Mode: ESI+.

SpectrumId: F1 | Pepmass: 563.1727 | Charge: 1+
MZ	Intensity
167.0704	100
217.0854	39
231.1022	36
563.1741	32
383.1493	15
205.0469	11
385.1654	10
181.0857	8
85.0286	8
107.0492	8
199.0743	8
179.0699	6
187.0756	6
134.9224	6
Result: Ion formula probably C25H32NaO13+. Retention 2.5 min.
Peaks: 563.1741 precursor; 385.1654 C22H25O6+; 383.1493 C22H23O6+; 231.1022 C14H15O3+; 217.0854 C13H13O3+; 205.0469 C9H10NaO4+; 187.0756 C12H11O2+; 181.0857 C10H13O3+; 179.0699 C10H11O3+; 167.0704 C9H11O3+; 107.0492 C7H7O+; 85.0286 C4H5O2+

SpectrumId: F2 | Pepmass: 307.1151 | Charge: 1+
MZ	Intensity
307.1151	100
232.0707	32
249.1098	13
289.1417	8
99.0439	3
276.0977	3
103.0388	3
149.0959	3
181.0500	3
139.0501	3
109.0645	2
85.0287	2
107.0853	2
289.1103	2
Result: [M+Na]+ of C14H20O6; best candidate, uncertain: COc1cc(C=CCO)cc(OC)c1OC(CO)CO. Retention 2.5 min.
Candidates for C14H20O6 [M+Na]+, with the chance of each: COc1cc(C=CCO)cc(OC)c1OC(CO)CO, p=57%; something else, p=43%
Peaks: 307.1151 precursor; 249.1098 C12H18NaO4+ (loss of C2H2O2); 232.0707 C11H13NaO4+•; 181.0500 C9H9O4+; 149.0959 C10H13O+; 109.0645 C7H9O+; 107.0853 C8H11+; 103.0388 C4H7O3+; 99.0439 C5H7O2+; 85.0287 C4H5O2+

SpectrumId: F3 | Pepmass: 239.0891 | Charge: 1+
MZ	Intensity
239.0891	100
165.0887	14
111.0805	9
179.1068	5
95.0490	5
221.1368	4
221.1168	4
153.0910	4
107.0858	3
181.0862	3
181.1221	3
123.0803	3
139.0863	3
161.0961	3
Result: Likely formula C10H16O5 ([M+Na]+, ion C10H16NaO5+). Retention 2.5 min.
Peaks: 239.0891 precursor; 181.0862 C10H13O3+ (loss of H3NaO2); 165.0887 C8H14NaO2+ (loss of C2H2O3); 153.0910 C9H13O2+ (loss of CH3NaO3); 123.0803 C8H11O+; 111.0805 C7H11O+; 107.0858 C8H11+; 95.0490 C6H7O+

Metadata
Organism: Homo sapiens
Acquired on: Q Exactive
Material: skin swab
Clinical group: Staphylococcus aureus device infection
Method: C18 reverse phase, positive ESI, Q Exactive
Extract: ethanol-water (1:1)
Treatment: bacteriophage therapy with antibiotics
Time: day 16
Data set: Bacteriophage
Tags: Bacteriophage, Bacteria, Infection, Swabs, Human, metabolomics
